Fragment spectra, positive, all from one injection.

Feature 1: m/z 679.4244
**Top, >50%** 679.421 [C42H55N4O4+ precursor]
**High, 20-50%** 137.132 [C10H17+], 154.158 [C10H20N+], 258.184 [C17H24NO+], 405.217 [C25H29N2O3+], 558.373
**Mid, 5-20%** 105.032 [C7H5O+], 122.059 [C7H8NO+], 301.191, 307.262 [C20H35O2+], 422.245, 454.343 [C33H44N+], 557.386 [C40H49N2+], 559.372
Interpretation: Ion C42H55N4O4+, likely [M+H]+ of C42H54N4O4; structure open. Retention 6.5 min.

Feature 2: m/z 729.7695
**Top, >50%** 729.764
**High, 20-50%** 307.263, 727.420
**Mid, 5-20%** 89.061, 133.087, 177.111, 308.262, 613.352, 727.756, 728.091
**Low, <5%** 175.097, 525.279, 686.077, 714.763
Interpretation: Unassigned. Retention 6.4 min.

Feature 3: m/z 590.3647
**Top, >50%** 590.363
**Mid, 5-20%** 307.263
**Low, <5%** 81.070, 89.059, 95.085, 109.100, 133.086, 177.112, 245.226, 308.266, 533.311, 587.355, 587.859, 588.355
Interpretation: By mass alone: 133.086 C6H13O3+, 95.085 C7H11+, 89.059 C4H9O2+, 81.070 C6H9+. Possible markers: 133.086 (polyethylene glycol unit). Retention 6.8 min.

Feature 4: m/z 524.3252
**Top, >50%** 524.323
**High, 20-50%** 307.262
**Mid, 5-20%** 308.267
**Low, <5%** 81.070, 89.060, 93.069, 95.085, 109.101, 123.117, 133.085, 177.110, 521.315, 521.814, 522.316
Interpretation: By mass alone: 133.085 C6H13O3+, 109.101 C8H13+, 95.085 C7H11+, 89.060 C4H9O2+. Possible markers: 133.085 (polyethylene glycol unit), 89.060 (polyethylene glycol unit). Ranked ion formulas (unconfirmed): C25H50NO8S+, score 0.09. Retention 6.8 min.

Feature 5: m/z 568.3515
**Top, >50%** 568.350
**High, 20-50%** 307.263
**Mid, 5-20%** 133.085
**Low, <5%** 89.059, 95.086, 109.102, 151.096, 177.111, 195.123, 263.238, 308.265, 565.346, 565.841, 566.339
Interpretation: By mass alone: 133.085 C6H13O3+, 95.086 C7H11+, 89.059 C4H9O2+. Possible markers: 133.085 (polyethylene glycol unit). Retention 6.8 min.

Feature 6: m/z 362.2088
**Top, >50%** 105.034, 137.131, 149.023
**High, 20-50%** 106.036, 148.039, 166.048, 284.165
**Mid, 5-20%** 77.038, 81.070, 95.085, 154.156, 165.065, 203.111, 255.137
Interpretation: By mass alone: 137.131 C10H17+, 95.085 C7H11+, 81.070 C6H9+, 77.038 C6H5+. Retention 6.2 min.

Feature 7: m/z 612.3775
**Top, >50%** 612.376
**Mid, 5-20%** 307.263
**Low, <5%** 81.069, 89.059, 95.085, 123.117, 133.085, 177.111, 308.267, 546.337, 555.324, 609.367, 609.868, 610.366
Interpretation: By mass alone: 133.085 C6H13O3+, 95.085 C7H11+, 89.059 C4H9O2+, 81.069 C6H9+. Possible markers: 133.085 (polyethylene glycol unit). Retention 6.8 min.

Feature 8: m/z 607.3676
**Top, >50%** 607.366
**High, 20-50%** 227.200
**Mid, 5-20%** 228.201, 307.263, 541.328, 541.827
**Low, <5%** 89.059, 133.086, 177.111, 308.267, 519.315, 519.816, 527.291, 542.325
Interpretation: By mass alone: 133.086 C6H13O3+, 89.059 C4H9O2+. Retention 6.9 min.

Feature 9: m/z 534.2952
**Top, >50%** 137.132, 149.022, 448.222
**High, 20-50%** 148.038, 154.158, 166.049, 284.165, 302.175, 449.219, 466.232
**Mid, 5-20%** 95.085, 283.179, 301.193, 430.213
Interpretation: By mass alone: 154.158 C10H20N+, 137.132 C10H17+, 95.085 C7H11+. Retention 6.3 min.

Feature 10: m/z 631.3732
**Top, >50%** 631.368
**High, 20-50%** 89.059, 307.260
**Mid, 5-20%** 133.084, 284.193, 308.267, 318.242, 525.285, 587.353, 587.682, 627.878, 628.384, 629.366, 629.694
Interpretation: By mass alone: 89.059 C4H9O2+. Possible markers: 89.059 (polyethylene glycol unit). Retention 6.6 min.

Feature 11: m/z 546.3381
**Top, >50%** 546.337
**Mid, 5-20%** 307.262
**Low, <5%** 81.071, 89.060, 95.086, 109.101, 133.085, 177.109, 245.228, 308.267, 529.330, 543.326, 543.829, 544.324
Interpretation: By mass alone: 133.085 C6H13O3+, 109.101 C8H13+, 95.086 C7H11+. Possible markers: 133.085 (polyethylene glycol unit). Retention 6.8 min.

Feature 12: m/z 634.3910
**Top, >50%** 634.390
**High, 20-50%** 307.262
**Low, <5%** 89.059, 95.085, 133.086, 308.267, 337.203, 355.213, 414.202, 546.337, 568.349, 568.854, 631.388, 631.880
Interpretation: By mass alone: 133.086 C6H13O3+, 95.085 C7H11+, 89.059 C4H9O2+. Possible markers: 133.086 (polyethylene glycol unit), 89.059 (polyethylene glycol unit). Retention 6.8 min.

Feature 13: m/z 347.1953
**Top, >50%** 171.099, 235.070 [C7H17NaO5P+]
**High, 20-50%** 104.971 [H3NaO3P+]
**Mid, 5-20%** 153.088 [C7H14NaO2+], 236.076, 347.195 [C15H33NaO5P+ precursor]
**Low, <5%** 131.105, 172.101, 237.079
Interpretation: Tentative composition C15H33NaO5P+. Retention 6.4 min.

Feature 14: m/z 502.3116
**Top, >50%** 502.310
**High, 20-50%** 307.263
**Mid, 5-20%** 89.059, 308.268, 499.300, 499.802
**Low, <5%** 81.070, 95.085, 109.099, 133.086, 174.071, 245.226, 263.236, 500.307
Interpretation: By mass alone: 133.086 C6H13O3+, 95.085 C7H11+, 89.059 C4H9O2+, 81.070 C6H9+. Possible markers: 133.086 (polyethylene glycol unit), 89.059 (polyethylene glycol unit). Retention 6.8 min.

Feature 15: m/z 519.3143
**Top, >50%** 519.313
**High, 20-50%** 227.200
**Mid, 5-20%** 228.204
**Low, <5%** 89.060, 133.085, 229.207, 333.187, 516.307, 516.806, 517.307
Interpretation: Not annotated. Retention 6.9 min.

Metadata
Source given for the study: Marine Sediment
Instrument: impact
Extract: 50% methanol
Method: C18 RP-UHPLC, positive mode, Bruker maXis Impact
Material: marine reef sediment
Project: SEED Sediment Samples Dec 2018
Tags: Marine Sediment, Reef, Soil
MassIVE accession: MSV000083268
